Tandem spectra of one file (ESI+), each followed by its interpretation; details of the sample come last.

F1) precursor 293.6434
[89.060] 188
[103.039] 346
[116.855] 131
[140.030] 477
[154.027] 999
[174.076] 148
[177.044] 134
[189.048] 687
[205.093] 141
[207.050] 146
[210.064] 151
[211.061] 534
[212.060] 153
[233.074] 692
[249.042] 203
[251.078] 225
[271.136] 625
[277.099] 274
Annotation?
Low-mass fragments fit 89.060 C4H9O2+. No formula scored well. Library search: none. Retention time: 2.9 min.

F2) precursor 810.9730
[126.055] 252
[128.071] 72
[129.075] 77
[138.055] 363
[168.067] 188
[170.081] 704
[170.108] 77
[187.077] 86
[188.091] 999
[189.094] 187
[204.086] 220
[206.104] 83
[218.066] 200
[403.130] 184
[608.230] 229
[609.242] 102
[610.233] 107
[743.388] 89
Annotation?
Low-mass fragments fit 170.081 C8H12NO3+, 138.055 C7H8NO2+, 128.071 C6H10NO2+. No formula scored well. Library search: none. Retention time: 2.1 min.

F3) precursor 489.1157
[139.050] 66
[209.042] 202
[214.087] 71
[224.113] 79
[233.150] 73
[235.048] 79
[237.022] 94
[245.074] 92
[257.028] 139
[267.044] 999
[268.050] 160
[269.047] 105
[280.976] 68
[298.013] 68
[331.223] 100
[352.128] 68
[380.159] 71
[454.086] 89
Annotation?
Candidate ion formulas, none certain: C19H25N2O11S+, score 0.10. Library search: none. Retention time: 1.0 min.

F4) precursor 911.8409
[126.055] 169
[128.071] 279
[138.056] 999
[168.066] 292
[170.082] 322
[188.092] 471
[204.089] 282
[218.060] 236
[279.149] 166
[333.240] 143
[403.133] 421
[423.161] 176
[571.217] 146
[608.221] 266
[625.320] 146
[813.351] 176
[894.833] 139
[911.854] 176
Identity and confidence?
Low-mass fragments fit 170.082 C8H12NO3+, 168.066 C8H10NO3+, 128.071 C6H10NO2+. No formula scored well. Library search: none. Retention time: 2.0 min.

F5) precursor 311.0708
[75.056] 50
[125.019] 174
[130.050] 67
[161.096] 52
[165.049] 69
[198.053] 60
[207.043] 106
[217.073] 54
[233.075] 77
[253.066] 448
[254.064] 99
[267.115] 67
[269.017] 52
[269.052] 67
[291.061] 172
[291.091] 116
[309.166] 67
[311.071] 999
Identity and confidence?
Low-mass fragments fit 130.050 C5H8NO3+, 75.056 C2H7N2O+. No formula scored well. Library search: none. Retention time: 1.9 min.

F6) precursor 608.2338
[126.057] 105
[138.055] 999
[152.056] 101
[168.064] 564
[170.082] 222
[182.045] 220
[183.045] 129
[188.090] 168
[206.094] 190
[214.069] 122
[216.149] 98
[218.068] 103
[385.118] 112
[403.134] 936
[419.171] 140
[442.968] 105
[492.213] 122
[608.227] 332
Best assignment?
Best ion formula, uncertain: C29H38NO13+. Retention time: 0.6 min.
Assigned peaks: 138.055 C7H8NO2+; 168.064 C8H10NO3+; 170.082 C8H12NO3+; 182.045 C8H8NO4+; 206.094 C12H14O3+•; 214.069 C9H12NO5+; 419.171 C22H27O8+; 608.227 precursor

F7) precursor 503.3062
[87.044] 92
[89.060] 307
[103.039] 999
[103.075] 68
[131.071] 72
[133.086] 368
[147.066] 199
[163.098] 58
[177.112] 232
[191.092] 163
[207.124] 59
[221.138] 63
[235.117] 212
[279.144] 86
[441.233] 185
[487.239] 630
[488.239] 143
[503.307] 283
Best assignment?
[M+H]+ of C22H46O12; probably undecaethylene glycol, OCCOCCOCCOCCOCCOCCOCCOCCOCCOCCOCCO or a near isomer. Class: Organooxygen compounds. Retention time: 2.8 min.
Assigned peaks: 87.044 C4H7O2+; 89.060 C4H9O2+; 103.039 C4H7O3+; 103.075 C5H11O2+; 131.071 C6H11O3+; 147.066 C6H11O4+; 177.112 C8H17O4+; 191.092 C8H15O5+; 221.138 C10H21O5+; 235.117 C10H19O6+; 441.233 C19H37O11+ (loss of C3H10O); 503.307 precursor
Candidates for C22H46O12 [M+H]+, with the chance of each: undecaethylene glycol, OCCOCCOCCOCCOCCOCCOCCOCCOCCOCCOCCO 47%; something else 53%

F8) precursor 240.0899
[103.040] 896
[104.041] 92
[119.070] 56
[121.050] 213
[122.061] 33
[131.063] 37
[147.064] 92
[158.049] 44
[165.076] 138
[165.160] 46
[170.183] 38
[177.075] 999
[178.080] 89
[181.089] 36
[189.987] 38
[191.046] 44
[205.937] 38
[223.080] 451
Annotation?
Low-mass fragments fit 119.070 C5H11O3+, 103.040 C4H7O3+. No formula scored well. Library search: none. Retention time: 1.0 min.

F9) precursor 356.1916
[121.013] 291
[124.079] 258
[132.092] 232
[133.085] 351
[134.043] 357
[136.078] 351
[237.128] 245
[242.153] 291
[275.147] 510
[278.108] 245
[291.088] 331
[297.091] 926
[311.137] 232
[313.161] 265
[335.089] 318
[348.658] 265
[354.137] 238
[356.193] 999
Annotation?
No formula scored well. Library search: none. Retention time: 2.2 min.

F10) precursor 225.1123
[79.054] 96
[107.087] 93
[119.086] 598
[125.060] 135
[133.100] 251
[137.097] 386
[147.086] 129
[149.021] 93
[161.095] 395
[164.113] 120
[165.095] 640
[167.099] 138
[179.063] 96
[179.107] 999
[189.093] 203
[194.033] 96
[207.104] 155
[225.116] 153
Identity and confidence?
Composition C12H17O4+; not identified further. A better scan would help confirm this. Retention time: 2.7 min.
Assigned peaks: 79.054 C6H7+; 119.086 C9H11+; 125.060 C7H9O2+; 161.095 C11H13O+ (loss of CH2O2 + H2O); 179.107 C11H15O2+ (loss of CH2O2)

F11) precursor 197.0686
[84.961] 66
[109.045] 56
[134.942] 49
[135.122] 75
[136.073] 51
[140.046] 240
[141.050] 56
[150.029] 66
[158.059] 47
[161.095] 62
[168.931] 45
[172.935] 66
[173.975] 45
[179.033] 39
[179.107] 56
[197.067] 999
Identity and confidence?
Best ion formula, uncertain: C10H10N2NaO+. Another ion of the same compound would help confirm this. Retention time: 1.4 min.

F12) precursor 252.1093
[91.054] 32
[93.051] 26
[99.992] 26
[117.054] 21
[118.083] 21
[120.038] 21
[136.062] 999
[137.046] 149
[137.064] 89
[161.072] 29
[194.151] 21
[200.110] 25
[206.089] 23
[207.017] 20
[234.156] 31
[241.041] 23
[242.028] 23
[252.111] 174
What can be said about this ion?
Tentatively Deoxyadenosine, Nc1ncnc2c1ncn2C1CC(O)C(CO)O1 (C10H13N5O3, [M+H]+). A better scan would help confirm this. Retention time: 0.5 min.
Assigned peaks: 136.062 C5H6N5+; 137.046 C5H5N4O+; 252.111 precursor
Candidates for C10H13N5O3 [M+H]+, with the chance of each: Deoxyadenosine, Nc1ncnc2c1ncn2C1CC(O)C(CO)O1 51%; cordycepin, Nc1ncnc2c1ncn2C1OC(CO)CC1O 9%; 5'-deoxyadenosine, CC1OC(n2cnc3c(N)ncnc32)C(O)C1O 6%; something else 34%

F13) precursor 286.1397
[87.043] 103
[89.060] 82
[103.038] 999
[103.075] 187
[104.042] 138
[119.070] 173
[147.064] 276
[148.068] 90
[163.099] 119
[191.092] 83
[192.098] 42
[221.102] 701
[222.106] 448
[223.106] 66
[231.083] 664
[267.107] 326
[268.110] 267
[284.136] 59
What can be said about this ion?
Low-mass fragments fit 119.070 C5H11O3+, 103.038 C4H7O3+, 89.060 C4H9O2+, 87.043 C4H7O2+. No formula scored well. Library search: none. Retention time: 1.9 min.

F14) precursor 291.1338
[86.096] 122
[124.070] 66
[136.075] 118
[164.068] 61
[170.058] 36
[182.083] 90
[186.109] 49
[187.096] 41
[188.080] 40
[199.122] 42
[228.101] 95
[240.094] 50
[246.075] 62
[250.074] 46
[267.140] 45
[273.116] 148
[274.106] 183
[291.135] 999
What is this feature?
C15H19N2O4+; most likely C15H18N2O4 as [M+H]+. No structure assigned. Retention time: 2.1 min.

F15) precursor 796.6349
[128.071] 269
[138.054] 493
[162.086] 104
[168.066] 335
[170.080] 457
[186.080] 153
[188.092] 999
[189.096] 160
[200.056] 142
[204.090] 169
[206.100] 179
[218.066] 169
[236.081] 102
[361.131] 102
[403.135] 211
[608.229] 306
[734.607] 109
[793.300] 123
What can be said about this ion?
Low-mass fragments fit 168.066 C8H10NO3+, 128.071 C6H10NO2+. No formula scored well. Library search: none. Retention time: 2.0 min.

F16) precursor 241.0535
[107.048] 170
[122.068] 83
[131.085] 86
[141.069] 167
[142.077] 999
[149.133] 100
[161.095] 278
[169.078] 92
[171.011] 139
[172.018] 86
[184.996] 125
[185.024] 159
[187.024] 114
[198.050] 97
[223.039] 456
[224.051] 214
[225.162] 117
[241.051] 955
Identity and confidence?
Low-mass fragments fit 131.085 C10H11+. No formula scored well. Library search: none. Retention time: 2.3 min.

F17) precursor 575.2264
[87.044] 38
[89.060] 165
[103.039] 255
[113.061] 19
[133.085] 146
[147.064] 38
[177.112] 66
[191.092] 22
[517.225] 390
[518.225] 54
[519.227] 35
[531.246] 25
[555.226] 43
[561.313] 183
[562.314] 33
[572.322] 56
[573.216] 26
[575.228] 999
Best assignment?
Low-mass fragments fit 103.039 C4H7O3+, 89.060 C4H9O2+, 87.044 C4H7O2+. No formula scored well. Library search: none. Retention time: 2.9 min.

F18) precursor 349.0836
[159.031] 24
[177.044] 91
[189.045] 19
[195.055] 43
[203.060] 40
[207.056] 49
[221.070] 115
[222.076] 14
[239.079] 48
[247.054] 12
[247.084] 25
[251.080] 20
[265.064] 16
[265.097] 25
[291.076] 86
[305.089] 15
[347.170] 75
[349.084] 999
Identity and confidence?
Reads as metal adduct ion. Retention time: 2.2 min.

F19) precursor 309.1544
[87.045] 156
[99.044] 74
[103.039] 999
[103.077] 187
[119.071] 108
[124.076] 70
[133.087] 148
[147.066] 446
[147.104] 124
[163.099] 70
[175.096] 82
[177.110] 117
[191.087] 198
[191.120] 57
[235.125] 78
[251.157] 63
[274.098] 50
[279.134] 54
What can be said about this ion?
Best ion formula, uncertain: C13H25O8+. Retention time: 2.4 min.
Assigned peaks: 87.045 C4H7O2+; 99.044 C5H7O2+; 103.039 C4H7O3+; 119.071 C5H11O3+; 147.066 C6H11O4+; 175.096 C8H15O4+
Candidates for C13H24O8 [M+H]+, with the chance of each: CCOC(=O)CCOCCOCCOCCOCC(=O)O 14%; O=C(O)COCCOCCOCCOCCC1OCCO1 9%; something else 77%

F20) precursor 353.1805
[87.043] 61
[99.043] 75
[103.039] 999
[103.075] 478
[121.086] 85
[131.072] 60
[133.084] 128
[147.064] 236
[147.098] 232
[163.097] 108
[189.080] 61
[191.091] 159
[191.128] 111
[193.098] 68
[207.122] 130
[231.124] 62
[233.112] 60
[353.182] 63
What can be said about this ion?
C15H29O9+; most likely C15H28O9 as [M+H]+. No structure assigned. Retention time: 2.6 min.
Assigned peaks: 87.043 C4H7O2+; 99.043 C5H7O2+; 103.039 C4H7O3+; 103.075 C5H11O2+; 121.086 C5H13O3+; 147.064 C6H11O4+; 163.097 C7H15O4+; 191.091 C8H15O5+; 191.128 C9H19O4+; 207.122 C9H19O5+; 231.124 C11H19O5+; 353.182 precursor
Candidates for C15H28O9 [M+H]+, with the chance of each: O=C1COCCOCCOCCOCCOCCOCCOCO1 (in silico) 15%; something else 85%

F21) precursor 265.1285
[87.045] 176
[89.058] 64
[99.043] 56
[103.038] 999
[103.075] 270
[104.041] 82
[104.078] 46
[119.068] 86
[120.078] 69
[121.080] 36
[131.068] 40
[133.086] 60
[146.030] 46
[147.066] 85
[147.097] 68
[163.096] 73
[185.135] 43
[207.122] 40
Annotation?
C11H21O7+; most likely C11H20O7 as [M+H]+. No structure assigned. Retention time: 2.2 min.
Assigned peaks: 87.045 C4H7O2+; 99.043 C5H7O2+; 103.038 C4H7O3+; 103.075 C5H11O2+; 163.096 C7H15O4+
Candidates for C11H20O7 [M+H]+, with the chance of each: 1,3,6,9,12,15-hexaoxacycloheptadecan-4-one, O=C1COCCOCCOCCOCCOCO1 23%; O=C1COCOCCOCCOCCOCCO1 (in silico) 4%; something else 73%

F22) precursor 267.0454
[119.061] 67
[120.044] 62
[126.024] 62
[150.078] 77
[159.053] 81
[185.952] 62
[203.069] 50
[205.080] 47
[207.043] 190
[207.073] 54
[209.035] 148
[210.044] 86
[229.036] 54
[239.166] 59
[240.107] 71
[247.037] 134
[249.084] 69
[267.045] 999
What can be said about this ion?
No formula scored well. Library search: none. Retention time: 0.9 min.

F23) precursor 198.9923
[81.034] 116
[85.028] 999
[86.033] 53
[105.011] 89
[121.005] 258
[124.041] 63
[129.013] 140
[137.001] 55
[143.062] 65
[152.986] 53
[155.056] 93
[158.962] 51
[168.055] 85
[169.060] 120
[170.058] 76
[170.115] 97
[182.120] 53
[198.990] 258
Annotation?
Best ion formula, uncertain: C6H9Cl2O3+. Retention time: 2.4 min.
Assigned peaks: 81.034 C5H5O+; 85.028 C4H5O2+; 105.011 C4H6ClO+ (loss of C2H3ClO2); 121.005 C4H6ClO2+ (loss of C2H3ClO); 152.986 C5H7Cl2O+ (loss of CH2O2); 158.962 C3H5Cl2O3+ (loss of C3H4); 198.990 precursor
Candidates, with the chance of each: 3-hydroxy-3-methylpentanedioyl dichloride, CC(O)(CC(=O)Cl)CC(=O)Cl as [M+H]+ 4%; 1,1-dichloro-4,4-dimethoxybut-3-en-2-one, COC(=CC(=O)C(Cl)Cl)OC as [M+H]+ 4%; 5-chloro-6-(chloromethyl)oxane-2,3,4-triol, OC1OC(CCl)C(Cl)C(O)C1O as [M+H-H2O]+ 3%; something else 89%

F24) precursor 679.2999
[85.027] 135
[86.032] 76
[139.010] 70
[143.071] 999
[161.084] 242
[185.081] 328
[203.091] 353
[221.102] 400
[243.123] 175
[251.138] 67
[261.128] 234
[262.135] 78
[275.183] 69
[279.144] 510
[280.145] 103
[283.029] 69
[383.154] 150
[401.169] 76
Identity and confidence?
C27H51O19+; most likely C27H50O19 as [M+H]+. No structure assigned. A better scan would help confirm this. Retention time: 2.2 min.
Assigned peaks: 185.081 C9H13O4+; 203.091 C9H15O5+; 221.102 C9H17O6+; 243.123 C12H19O5+; 261.128 C19H17O+; 275.183 C14H27O5+; 279.144 C12H23O7+; 283.029 C8H11O11+; 383.154 C15H27O11+

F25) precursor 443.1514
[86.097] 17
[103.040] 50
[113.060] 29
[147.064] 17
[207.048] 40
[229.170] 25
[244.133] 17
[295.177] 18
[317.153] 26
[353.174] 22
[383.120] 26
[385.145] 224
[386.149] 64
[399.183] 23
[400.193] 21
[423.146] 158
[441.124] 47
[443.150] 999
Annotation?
Precursor loses HF to 423.146. No formula scored well. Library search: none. Retention time: 2.6 min.

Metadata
Source: Homo sapiens
MS platform: maXis
Preparation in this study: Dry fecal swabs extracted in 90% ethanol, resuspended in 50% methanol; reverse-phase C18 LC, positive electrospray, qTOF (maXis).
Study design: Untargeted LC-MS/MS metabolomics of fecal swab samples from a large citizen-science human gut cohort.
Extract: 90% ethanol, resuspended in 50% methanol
Material: feces
Clinical group: healthy
Dataset: AmericanGut3K dataset
Accession: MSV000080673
